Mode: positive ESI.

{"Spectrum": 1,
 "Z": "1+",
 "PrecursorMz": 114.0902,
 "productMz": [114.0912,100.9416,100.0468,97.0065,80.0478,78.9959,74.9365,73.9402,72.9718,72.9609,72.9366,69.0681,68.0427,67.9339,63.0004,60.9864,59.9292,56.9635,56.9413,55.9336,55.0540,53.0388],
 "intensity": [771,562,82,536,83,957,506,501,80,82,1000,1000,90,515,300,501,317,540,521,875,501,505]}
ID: Best ion formula, uncertain: C6H12NO+. Much of the strong signal is not assigned to this ion. Elutes at 10.2 min.

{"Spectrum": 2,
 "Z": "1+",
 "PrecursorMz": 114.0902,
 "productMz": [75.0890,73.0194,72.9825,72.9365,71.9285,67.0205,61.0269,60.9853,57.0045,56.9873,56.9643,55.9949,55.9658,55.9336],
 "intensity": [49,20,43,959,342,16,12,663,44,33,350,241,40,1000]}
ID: Reads as inorganic or metal-containing ion. Elutes at 10.2 min.

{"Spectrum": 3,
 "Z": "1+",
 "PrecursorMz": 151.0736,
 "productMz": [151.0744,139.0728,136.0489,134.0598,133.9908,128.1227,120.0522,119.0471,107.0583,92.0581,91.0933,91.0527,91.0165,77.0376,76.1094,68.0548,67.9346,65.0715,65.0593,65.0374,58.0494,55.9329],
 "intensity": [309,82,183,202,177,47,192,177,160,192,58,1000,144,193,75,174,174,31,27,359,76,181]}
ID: C9H11O2+; most likely C9H10O2 as [M+H]+. No structure assigned. Elutes at 10.2 min.
Peaks: 65.0374 C5H5+; 77.0376 C6H5+; 91.0527 C7H7+; 119.0471 C8H7O+; 151.0744 C9H11O2+ precursor
Chance of each structure for C9H10O2 [M+H]+: 2-Methoxy-4-vinylphenol, C=Cc1ccc(O)c(OC)c1: 10%; other: 90%

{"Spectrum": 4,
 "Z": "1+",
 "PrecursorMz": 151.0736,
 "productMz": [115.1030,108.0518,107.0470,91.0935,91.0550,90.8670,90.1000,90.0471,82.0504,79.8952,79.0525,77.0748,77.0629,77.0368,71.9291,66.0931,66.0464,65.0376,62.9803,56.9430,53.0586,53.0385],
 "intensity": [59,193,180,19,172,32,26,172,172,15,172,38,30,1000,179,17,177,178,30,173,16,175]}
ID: The ion is C9H11O2+. This scan alone may not settle the call. Much of the strong signal is not assigned to this ion. Elutes at 10.2 min.

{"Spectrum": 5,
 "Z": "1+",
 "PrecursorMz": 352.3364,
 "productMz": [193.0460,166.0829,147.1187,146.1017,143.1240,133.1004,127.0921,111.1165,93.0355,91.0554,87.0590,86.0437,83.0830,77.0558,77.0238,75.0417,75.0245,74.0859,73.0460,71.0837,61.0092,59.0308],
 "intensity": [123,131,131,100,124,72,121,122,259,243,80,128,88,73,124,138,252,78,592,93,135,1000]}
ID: Small ions: 133.1004 C10H13+, 111.1165 C8H15+. Elutes at 10.3 min.

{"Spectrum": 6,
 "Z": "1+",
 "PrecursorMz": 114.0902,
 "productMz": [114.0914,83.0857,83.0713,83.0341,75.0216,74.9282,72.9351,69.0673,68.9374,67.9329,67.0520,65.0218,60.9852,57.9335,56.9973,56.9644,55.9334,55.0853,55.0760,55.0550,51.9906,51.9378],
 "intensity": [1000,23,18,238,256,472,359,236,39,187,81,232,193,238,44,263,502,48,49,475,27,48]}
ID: Best ion formula, uncertain: C6H12NO+. Much of the strong signal is not assigned to this ion. Elutes at 10.3 min.

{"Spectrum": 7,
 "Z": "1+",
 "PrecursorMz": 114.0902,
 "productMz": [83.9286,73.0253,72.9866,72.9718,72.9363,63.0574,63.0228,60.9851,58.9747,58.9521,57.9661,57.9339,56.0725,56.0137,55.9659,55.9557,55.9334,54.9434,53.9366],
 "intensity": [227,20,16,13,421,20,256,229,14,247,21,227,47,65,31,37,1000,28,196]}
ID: Reads as inorganic or metal-containing ion. Elutes at 10.3 min.

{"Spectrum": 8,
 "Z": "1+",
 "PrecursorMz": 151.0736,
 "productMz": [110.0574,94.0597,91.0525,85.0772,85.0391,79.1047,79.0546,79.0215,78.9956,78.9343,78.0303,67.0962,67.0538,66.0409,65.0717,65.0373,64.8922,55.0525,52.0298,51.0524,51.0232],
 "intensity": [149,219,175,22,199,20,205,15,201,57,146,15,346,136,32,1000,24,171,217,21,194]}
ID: C9H11O2+; most likely C9H10O2 as [M+H]+. No structure assigned. Elutes at 10.3 min.
Peaks: 51.0232 C4H3+; 65.0373 C5H5+; 67.0538 C5H7+; 79.0546 C6H7+; 91.0525 C7H7+
Chance of each structure for C9H10O2 [M+H]+: 4-ethoxybenzaldehyde, CCOc1ccc(C=O)cc1: 11%; hepta-3,6-diynyl acetate, C#CCC#CCCOC(C)=O: 4%; other: 85%

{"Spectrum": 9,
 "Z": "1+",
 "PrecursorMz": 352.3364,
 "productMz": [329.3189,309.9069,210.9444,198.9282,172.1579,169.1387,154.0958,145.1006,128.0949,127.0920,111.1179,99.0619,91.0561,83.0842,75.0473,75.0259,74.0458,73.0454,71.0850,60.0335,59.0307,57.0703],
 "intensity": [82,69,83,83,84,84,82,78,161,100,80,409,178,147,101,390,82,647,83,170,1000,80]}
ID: Small ions: 145.1006 C11H13+, 83.0842 C6H11+, 71.0850 C5H11+, 57.0703 C4H9+. Elutes at 10.4 min.

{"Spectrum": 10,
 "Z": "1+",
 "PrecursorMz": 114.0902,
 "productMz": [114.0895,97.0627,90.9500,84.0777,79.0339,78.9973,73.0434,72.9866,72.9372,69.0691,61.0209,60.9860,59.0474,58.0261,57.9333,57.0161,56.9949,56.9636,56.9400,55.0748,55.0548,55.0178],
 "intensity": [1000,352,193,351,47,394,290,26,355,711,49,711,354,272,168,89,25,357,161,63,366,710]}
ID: Best ion formula, uncertain: C6H12NO+. Elutes at 10.4 min.

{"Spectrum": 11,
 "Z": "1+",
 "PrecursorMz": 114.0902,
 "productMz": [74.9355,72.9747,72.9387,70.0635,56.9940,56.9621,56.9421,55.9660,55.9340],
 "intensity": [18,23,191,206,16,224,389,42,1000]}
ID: Reads as inorganic or metal-containing ion. Elutes at 10.4 min.

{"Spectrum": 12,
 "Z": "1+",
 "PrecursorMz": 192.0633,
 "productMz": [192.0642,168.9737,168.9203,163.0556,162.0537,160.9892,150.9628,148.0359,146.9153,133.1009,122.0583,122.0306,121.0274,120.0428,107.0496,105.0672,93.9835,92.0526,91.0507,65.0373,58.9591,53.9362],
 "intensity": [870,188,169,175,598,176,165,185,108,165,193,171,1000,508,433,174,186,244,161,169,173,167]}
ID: Best ion formula, uncertain: C10H10NO3+. Elutes at 10.4 min.

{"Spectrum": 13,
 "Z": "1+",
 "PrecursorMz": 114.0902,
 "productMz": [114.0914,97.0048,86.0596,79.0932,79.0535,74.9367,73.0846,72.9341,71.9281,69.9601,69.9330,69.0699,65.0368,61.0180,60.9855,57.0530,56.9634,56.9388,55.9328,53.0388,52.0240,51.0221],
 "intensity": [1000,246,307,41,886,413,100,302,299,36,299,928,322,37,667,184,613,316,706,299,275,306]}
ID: C6H12NO+; most likely C6H11NO as [M+H]+. No structure assigned. Much of the strong signal is not assigned to this ion. Elutes at 10.5 min.

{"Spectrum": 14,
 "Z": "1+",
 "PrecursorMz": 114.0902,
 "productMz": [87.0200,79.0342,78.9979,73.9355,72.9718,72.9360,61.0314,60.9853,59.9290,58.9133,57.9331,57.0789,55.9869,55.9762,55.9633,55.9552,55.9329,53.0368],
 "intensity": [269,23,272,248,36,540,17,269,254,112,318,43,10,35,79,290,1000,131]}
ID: Reads as inorganic or metal-containing ion. Elutes at 10.5 min.

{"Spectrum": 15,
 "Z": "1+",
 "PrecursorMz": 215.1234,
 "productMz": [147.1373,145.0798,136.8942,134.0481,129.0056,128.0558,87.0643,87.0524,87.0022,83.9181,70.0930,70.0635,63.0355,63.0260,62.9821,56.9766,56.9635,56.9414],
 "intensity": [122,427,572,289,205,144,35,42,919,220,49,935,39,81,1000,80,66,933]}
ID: Small ions: 147.1373 C8H19O2+, 70.0635 C4H8N+. Commonly read as 70.0635 (proline immonium), though other structures fit. Elutes at 10.6 min.

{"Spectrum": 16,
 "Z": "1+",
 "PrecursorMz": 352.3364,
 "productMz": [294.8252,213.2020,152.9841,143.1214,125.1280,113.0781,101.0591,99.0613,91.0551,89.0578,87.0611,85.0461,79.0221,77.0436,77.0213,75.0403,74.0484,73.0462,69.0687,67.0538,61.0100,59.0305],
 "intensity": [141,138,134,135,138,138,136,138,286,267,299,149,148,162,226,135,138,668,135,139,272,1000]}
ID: Small ions: 69.0687 C5H9+, 67.0538 C5H7+. Elutes at 10.6 min.

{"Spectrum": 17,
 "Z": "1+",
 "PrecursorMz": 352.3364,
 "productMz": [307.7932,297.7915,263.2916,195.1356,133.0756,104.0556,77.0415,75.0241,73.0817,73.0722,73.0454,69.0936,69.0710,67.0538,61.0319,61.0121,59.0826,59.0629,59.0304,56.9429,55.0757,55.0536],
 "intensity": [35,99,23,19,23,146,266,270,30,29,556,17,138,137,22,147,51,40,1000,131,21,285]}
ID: Small ions: 67.0538 C5H7+, 55.0536 C4H7+. Elutes at 10.6 min.

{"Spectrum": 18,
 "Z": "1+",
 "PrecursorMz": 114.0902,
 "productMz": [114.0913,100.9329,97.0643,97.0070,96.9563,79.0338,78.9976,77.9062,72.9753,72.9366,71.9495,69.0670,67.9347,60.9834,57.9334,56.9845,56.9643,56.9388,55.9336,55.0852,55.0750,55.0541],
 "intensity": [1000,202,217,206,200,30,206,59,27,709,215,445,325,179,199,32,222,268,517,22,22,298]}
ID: The ion is C6H12NO+. This scan alone may not settle the call. Much of the strong signal is not assigned to this ion. Elutes at 10.6 min.

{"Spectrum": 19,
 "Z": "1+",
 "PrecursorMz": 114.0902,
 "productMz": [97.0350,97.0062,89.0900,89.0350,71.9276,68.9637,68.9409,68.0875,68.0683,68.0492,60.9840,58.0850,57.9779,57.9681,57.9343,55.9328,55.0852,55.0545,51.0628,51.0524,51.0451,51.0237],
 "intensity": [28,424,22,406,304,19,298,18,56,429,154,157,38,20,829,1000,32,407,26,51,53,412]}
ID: C6H12NO+; most likely C6H11NO as [M+H]+. No structure assigned. Much of the strong signal is not assigned to this ion. Elutes at 10.6 min.

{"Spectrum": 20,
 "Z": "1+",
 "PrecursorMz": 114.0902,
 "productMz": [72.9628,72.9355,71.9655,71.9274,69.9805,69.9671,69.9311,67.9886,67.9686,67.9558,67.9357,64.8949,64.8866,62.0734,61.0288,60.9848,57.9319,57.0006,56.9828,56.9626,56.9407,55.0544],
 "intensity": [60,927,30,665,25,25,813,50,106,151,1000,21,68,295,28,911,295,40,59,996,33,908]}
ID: Best ion formula, uncertain: C6H12NO+. Much of the strong signal is not assigned to this ion. Elutes at 10.7 min.

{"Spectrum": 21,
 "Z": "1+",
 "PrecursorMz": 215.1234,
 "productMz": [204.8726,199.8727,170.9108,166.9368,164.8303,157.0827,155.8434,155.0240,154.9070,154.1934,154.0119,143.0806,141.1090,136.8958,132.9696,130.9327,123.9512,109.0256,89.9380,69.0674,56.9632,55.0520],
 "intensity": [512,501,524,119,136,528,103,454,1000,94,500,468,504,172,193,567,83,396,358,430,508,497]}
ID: Mass differences fit C6H10O4 to 69.0674. Elutes at 10.7 min.

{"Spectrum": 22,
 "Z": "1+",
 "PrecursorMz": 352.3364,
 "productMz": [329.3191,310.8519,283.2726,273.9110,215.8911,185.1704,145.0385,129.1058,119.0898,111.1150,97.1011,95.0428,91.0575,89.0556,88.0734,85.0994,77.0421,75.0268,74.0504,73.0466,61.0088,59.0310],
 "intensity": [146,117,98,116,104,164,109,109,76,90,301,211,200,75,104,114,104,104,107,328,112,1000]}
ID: Small ions: 111.1150 C8H15+, 97.1011 C7H13+, 85.0994 C6H13+. Elutes at 10.8 min.

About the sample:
Organism: Brachypodium distachyon
Instrument: 6520 Quadrupole Time-of-Flight LC/MS
Preparation in this study: Nutrient solution centrifuged, 1.6 mL dried and redissolved in 100 uL water; 20 uL injected on C18 (Hypersil Gold AQ) column, water/acetonitrile formic acid gradient, Agilent 6520 qTOF, positive mode, m/z 100-1500.
Strain: Bd21 and SBW25
Material: plant growth solution
Title: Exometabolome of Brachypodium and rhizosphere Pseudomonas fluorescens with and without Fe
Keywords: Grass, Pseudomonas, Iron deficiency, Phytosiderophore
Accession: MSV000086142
